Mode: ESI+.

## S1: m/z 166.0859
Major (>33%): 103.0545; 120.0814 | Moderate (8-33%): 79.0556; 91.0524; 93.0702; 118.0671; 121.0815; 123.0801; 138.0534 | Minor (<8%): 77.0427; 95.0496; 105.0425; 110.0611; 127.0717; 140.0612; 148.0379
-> Likely Phenylalanine, NC(Cc1ccccc1)C(=O)O (C9H11NO2, [M+H]+). Retention time: 0.5 min.
Fragment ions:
- 120.0814 C8H10N+ phenylalanine immonium
- 103.0545 C8H7+
- 95.0496 C6H7O+
- 93.0702 C7H9+ from *Cc1ccccc1
Chance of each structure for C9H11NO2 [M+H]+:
- Phenylalanine, NC(Cc1ccccc1)C(=O)O: 77%
- something else: 23%

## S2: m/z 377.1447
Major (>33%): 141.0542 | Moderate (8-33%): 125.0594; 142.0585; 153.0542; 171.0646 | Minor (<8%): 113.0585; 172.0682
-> Best ion formula, uncertain: C16H25O10+. Retention time: 0.7 min.
Fragment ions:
- 171.0646 C8H11O4+
- 153.0542 C8H9O3+
- 141.0542 C7H9O3+
- 125.0594 C7H9O2+

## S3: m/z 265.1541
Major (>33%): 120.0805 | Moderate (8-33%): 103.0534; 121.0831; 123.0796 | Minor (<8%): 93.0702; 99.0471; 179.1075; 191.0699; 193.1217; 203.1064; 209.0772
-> [M+H]+ of C14H20N2O3; a weak lead is Phenylalanylvaline, CC(C)C(NC(=O)C(N)Cc1ccccc1)C(=O)O or something close to it. Retention time: 1.7 min.
Fragment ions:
- 191.0699 C11H11O3+
- 120.0805 C8H10N+
- 103.0534 C8H7+
- 93.0702 C7H9+
Chance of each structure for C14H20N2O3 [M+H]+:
- Phenylalanylvaline, CC(C)C(NC(=O)C(N)Cc1ccccc1)C(=O)O: 65%
- something else: 35%

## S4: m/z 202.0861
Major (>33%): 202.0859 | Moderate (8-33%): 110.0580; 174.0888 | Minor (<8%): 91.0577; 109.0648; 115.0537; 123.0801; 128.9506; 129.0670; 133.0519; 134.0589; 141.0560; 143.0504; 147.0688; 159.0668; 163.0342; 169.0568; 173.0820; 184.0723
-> Best ion formula, uncertain: C12H12NO2+. Retention time: 1.9 min.

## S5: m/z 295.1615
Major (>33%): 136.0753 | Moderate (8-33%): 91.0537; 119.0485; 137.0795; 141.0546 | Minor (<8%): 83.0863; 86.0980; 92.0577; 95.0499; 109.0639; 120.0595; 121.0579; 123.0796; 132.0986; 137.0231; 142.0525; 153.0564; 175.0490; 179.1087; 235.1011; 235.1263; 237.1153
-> Low-mass fragments fit 141.0546 C7H9O3+, 91.0537 C7H7+. Possible markers: 91.0537 (benzyl or tropylium). Ranked ion formulas (unconfirmed): C10H23N4O6+, score 0.21. Retention time: 2.1 min.

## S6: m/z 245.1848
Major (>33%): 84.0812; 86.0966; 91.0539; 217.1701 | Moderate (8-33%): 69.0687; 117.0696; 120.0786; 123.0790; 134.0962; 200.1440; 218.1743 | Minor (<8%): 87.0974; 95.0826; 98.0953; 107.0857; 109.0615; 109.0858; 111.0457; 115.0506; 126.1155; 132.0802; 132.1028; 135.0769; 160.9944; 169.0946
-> Best ion formula, uncertain: C12H25N2O3+. The call may need more than this one scan. Retention time: 2.3 min.
Fragment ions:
- 134.0962 C9H12N+
- 117.0696 C9H9+
- 115.0506 C4H7N2O2+
- 91.0539 C7H7+
- 86.0966 C5H12N+
- 84.0812 C5H10N+
- 69.0687 C5H9+

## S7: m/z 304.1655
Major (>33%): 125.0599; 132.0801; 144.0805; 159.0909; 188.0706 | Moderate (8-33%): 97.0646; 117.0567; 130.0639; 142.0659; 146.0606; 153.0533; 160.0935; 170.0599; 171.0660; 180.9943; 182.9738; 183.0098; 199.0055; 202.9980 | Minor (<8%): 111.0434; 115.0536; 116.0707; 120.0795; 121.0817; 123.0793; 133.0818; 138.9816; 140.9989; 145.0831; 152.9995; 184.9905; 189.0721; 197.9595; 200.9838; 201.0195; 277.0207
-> [M+H]+ of C16H21N3O3; a weak lead is tryptophylvaline, CC(C)C(NC(=O)C(N)Cc1c[nH]c2ccccc12)C(=O)O or something close to it. Retention time: 2.4 min.
Fragment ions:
- 188.0706 C11H10NO2+
- 170.0599 C11H8NO+
- 159.0909 C10H11N2+
- 153.0533 C8H9O3+
- 146.0606 C9H8NO+
- 144.0805 C10H10N+
- 132.0801 C9H10N+
- 130.0639 C9H8N+
- 125.0599 C7H9O2+
- 120.0795 C8H10N+
- 116.0707 C5H10NO2+
- 115.0536 C9H7+
- 97.0646 C6H9O+
Chance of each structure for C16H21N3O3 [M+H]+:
- tryptophylvaline, CC(C)C(NC(=O)C(N)Cc1c[nH]c2ccccc12)C(=O)O: 67%
- something else: 33%

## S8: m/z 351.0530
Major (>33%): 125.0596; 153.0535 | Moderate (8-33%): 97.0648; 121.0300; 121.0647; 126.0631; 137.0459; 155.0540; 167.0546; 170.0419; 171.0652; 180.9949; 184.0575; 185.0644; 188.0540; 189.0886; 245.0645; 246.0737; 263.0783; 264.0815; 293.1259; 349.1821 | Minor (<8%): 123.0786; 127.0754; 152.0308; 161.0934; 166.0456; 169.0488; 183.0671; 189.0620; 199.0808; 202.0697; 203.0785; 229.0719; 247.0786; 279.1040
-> Low-mass fragments fit 127.0754 C7H11O2+, 125.0596 C7H9O2+, 121.0647 C8H9O+, 97.0648 C6H9O+. Retention time: 2.4 min.

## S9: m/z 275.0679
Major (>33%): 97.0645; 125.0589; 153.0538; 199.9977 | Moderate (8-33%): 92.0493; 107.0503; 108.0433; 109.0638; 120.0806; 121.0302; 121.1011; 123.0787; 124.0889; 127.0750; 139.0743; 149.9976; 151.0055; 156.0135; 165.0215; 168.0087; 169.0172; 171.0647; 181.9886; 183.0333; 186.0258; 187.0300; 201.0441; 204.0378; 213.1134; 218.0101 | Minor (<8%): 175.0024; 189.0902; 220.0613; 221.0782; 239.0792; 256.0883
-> Low-mass fragments fit 121.1011 C9H13+, 120.0806 C8H10N+, 92.0493 C6H6N+. Retention time: 2.5 min.

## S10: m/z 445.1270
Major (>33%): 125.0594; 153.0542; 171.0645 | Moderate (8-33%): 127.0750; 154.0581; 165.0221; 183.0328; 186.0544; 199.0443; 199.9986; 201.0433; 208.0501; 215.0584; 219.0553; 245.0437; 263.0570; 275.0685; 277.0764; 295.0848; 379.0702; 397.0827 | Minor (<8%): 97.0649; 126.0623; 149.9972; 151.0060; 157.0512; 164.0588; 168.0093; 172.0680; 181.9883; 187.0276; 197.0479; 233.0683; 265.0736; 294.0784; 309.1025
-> Low-mass fragments fit 125.0594 C7H9O2+, 97.0649 C6H9O+. Ranked ion formulas (unconfirmed): C18H25N2O9S+, score 0.18. Retention time: 2.5 min.

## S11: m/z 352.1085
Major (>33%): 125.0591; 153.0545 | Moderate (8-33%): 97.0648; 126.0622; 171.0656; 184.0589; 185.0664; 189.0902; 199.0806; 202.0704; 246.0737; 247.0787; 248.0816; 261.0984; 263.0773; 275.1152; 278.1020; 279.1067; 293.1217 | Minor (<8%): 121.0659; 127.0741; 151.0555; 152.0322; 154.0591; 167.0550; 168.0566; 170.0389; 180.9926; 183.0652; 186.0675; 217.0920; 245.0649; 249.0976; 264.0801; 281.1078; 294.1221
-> Low-mass fragments fit 97.0648 C6H9O+. Retention time: 2.5 min.

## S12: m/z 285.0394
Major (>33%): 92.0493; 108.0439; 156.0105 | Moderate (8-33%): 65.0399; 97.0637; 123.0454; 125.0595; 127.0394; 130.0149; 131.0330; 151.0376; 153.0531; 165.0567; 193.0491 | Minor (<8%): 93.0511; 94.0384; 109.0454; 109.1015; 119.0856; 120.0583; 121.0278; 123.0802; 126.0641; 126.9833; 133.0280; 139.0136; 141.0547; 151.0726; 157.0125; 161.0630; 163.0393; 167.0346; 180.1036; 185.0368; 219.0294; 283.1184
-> Best ion formula, uncertain: C15H9O6+. This ion alone may not settle the call. Some main peaks are unassigned, so the spectrum may be mixed. Retention time: 2.6 min.

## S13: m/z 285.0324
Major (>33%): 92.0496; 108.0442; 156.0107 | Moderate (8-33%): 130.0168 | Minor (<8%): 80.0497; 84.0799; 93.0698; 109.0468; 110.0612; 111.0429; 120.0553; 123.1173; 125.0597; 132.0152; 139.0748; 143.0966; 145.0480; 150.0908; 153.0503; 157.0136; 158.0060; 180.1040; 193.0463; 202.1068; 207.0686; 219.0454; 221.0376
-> Low-mass fragments fit 80.0497 C5H6N+. Retention time: 2.7 min.

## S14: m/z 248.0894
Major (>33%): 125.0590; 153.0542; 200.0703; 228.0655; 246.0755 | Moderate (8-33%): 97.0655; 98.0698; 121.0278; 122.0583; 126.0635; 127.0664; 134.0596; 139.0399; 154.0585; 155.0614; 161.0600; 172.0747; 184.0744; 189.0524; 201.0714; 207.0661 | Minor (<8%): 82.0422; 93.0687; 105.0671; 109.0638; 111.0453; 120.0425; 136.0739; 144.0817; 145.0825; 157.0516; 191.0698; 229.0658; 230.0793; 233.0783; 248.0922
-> Composition C11H15NNaO4+; not identified further. This ion alone may not settle the call. Retention time: 2.7 min.

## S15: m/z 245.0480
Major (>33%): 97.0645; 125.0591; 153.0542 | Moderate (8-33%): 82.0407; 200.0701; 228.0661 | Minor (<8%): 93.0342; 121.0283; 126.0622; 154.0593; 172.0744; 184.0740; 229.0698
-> Ion C10H13O5S+, likely [M+H]+ of C10H12O5S; structure open. Retention time: 2.7 min.
Fragment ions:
- 153.0542 C8H9O3+
- 125.0591 C7H9O2+
- 121.0283 C7H5O2+
- 97.0645 C6H9O+
- 93.0342 C6H5O+

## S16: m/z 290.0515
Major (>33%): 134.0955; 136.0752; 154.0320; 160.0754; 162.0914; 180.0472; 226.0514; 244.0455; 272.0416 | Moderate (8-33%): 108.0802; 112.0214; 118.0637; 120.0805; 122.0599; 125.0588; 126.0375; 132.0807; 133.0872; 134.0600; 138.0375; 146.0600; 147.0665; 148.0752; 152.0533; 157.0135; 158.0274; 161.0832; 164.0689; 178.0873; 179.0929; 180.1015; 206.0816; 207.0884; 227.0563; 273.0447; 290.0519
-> Best ion formula, uncertain: C11H16NO4S2+. Retention time: 2.7 min.
Fragment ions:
- 290.0519 precursor
- 272.0416 C11H14NO3S2+
- 244.0455 C10H14NO2S2+
- 226.0514 C10H12NO3S+
- 207.0884 C11H13NO3+•
- 206.0816 C11H12NO3+
- 180.1015 C10H14NO2+
- 180.0472 C9H10NOS+
- 179.0929 C10H13NO2+•
- 162.0914 C10H12NO+
- 161.0832 C10H11NO+•
- 160.0754 C10H10NO+
- 158.0274 C6H8NO2S+
- 157.0135 C7H9S2+
- 154.0320 C7H8NOS+
- 152.0533 C8H10NS+
- 148.0752 C9H10NO+
- 146.0600 C9H8NO+
- 138.0375 C7H8NS+
- 136.0752 C8H10NO+
- 134.0955 C9H12N+
- 134.0600 C8H8NO+
- 132.0807 C9H10N+
- 126.0375 C6H8NS+
- 125.0588 C7H9O2+
- 122.0599 C7H8NO+
- 120.0805 C8H10N+
- 112.0214 C5H6NS+
- 108.0802 C7H10N+

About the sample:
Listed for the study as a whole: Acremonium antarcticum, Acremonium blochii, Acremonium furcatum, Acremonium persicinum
Acquired on: impact HD
Preparation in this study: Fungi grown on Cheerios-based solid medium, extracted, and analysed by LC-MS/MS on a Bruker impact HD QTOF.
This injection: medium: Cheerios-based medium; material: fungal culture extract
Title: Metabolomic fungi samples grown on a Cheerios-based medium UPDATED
